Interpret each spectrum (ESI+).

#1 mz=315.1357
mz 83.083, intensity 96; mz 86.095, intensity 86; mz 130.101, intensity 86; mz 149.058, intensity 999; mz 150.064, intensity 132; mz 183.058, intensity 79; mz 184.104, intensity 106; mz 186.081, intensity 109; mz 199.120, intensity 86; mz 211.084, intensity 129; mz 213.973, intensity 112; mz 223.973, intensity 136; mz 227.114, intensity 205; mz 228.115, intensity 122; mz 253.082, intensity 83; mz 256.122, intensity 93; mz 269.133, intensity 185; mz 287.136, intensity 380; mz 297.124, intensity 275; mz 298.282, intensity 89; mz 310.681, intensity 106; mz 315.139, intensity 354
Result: Composition C17H19N2O4+; not identified further. A better scan would help confirm this. Observed at 3.5 min.

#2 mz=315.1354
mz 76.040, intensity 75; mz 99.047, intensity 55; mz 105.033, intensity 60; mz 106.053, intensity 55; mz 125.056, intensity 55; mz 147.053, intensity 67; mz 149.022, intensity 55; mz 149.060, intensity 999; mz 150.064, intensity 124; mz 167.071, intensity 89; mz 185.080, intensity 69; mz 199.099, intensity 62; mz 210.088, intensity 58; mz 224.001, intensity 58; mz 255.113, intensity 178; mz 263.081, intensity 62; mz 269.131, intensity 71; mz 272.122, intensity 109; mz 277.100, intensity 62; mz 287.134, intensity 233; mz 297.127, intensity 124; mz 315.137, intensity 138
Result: Ion C17H19N2O4+, likely [M+H]+ of C17H18N2O4; structure open. (p = 0.82). Observed at 3.3 min.
Annotated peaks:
- 315.137 C17H19N2O4+ (precursor)
- 263.081 C16H11N2O2+ loss of CH8O2
- 255.113 C15H15N2O2+ loss of C2H4O2
- 185.080 C9H13O4+ loss of C8H6N2
- 167.071 C9H11O3+ loss of C8H8N2O
- 149.060 C9H9O2+ loss of C8H10N2O2
- 125.056 C2H9N2O4+ loss of C15H10
- 105.033 C7H5O+
- 76.040 C2H6NO2+

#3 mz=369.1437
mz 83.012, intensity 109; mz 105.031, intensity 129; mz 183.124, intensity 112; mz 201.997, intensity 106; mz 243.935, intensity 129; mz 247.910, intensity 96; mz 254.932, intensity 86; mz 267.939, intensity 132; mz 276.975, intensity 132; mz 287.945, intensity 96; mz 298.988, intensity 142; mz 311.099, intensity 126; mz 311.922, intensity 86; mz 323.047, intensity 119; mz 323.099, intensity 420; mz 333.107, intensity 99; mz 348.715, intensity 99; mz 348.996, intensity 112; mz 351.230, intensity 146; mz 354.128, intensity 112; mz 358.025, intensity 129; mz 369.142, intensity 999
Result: Best ion formula, uncertain: C18H22N2NaO5+. This ion alone may not settle the call. Observed at 3.4 min.

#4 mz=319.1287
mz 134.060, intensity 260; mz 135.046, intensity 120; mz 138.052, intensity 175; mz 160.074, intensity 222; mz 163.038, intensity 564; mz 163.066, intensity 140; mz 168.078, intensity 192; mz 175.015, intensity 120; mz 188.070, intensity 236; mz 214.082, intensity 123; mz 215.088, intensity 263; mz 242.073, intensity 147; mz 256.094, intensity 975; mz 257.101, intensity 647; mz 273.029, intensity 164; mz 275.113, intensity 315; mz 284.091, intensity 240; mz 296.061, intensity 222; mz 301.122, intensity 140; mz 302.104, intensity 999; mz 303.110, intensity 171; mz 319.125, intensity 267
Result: Best ion formula, uncertain: C16H19N2O5+. (p = 0.55). Observed at 3.2 min.
Annotated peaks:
- 302.104 C16H16NO5+ loss of NH3
- 284.091 C16H14NO4+ loss of H2O + NH3
- 188.070 C11H10NO2+ loss of C5H9NO3
- 163.038 C9H7O3+ loss of C7H12N2O2
- 160.074 C10H10NO+ loss of C6H9NO4
- 134.060 C8H8NO+ loss of C8H11NO4

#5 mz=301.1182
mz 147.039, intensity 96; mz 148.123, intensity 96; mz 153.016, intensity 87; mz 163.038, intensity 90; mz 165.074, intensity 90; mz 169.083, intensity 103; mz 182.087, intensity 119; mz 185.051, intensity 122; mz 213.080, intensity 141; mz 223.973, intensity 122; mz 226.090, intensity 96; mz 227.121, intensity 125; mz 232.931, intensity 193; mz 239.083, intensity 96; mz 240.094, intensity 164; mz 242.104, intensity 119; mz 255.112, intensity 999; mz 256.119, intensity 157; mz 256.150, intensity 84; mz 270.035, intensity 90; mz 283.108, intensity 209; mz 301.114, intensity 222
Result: Ion C16H17N2O4+, likely [M+H]+ of C16H16N2O4; structure open. (p = 0.79). Observed at 3.4 min.
Annotated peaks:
- 283.108 C16H15N2O3+ loss of H2O
- 255.112 C15H15N2O2+ loss of CH2O2
- 239.083 C14H11N2O2+ loss of C2H6O2
- 163.038 C9H7O3+ loss of C7H10N2O
- 147.039 C4H7N2O4+ loss of C12H10

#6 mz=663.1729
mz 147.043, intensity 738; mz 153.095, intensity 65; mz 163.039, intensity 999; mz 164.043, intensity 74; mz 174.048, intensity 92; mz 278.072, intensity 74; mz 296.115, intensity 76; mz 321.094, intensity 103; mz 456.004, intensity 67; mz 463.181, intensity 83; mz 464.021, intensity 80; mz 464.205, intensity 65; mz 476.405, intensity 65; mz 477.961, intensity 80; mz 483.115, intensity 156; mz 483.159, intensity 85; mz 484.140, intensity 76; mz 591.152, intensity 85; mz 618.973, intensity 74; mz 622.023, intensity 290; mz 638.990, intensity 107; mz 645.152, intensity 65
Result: Best ion formula, uncertain: C34H31O14+. (p = 0.58). Observed at 3.5 min.
Annotated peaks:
- 591.152 C31H27O12+ loss of C3H4O2
- 483.159 C33H23O4+ loss of CH8O10
- 483.115 C21H23O13+ loss of C13H8O
- 321.094 C16H17O7+
- 163.039 C9H7O3+
- 147.043 C9H7O2+
Candidates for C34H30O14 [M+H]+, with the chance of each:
- 3,5-Di-O-caffeoyl-4-O-coumaroylquinic acid, O=C(C=Cc1ccc(O)c(O)c1)OC1CC(O)(C(=O)O)CC(OC(=O)C=Cc2ccc(O)c(O)c2)C1OC(=O)C=Cc1ccc(O)cc1, p=35%
- O=C(C=Cc1ccc(O)c(O)c1)OC1CCC(O)(C(=O)O)C(OC(=O)C=Cc2ccc(O)c(O)c2)C1OC(=O)C=Cc1ccc(O)cc1, p=4%
- none of these, p=61%

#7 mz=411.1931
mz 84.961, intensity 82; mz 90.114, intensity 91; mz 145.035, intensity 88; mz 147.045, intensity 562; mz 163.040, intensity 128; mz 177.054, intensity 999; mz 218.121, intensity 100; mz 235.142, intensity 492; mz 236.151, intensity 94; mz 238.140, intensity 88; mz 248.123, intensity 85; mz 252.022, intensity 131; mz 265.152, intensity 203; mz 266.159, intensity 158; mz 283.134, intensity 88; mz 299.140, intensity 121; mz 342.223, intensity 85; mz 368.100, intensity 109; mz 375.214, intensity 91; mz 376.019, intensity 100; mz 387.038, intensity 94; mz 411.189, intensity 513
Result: Ion C23H27N2O5+, likely [M+H]+ of C23H26N2O5; structure open. (p = 0.86). Observed at 3.4 min.
Annotated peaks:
- 411.189 C23H27N2O5+ (precursor)
- 299.140 C17H19N2O3+ loss of C6H8O2
- 283.134 C18H19O3+ loss of C5H8N2O2
- 177.054 C10H9O3+
- 163.040 C9H7O3+
- 147.045 C9H7O2+
Candidates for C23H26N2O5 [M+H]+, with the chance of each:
- COc1cc(C=CC(=O)NCCCCNC(=O)C=Cc2ccc(O)cc2)ccc1O, p=39%
- Coumaroyl feruloylputrescine, COc1cc(C=CC(=O)N(CCCCN)C(=O)C=Cc2ccc(O)cc2)ccc1O, p=7%
- none of these, p=54%

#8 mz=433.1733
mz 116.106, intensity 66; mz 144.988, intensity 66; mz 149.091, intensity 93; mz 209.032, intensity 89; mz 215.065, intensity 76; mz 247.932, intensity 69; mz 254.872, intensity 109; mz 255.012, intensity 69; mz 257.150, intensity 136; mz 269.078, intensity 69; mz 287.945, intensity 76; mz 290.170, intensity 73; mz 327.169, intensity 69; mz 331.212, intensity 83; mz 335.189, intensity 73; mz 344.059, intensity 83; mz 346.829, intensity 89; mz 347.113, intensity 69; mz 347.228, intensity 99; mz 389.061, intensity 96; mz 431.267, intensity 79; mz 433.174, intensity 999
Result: Composition C23H26N2NaO5+; not identified further. This ion alone may not settle the call. Observed at 3.4 min.

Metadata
Source: Homo sapiens
Instrument: impact
This injection: method: C18 reverse phase, ESI positive, Maxis Impact HD; material: feces; extract: ethanol-water (9:1); time: day 24; clinical group: healthy
Title: Malawi Legume Study
Keywords: Stool, metabolomics
Accession: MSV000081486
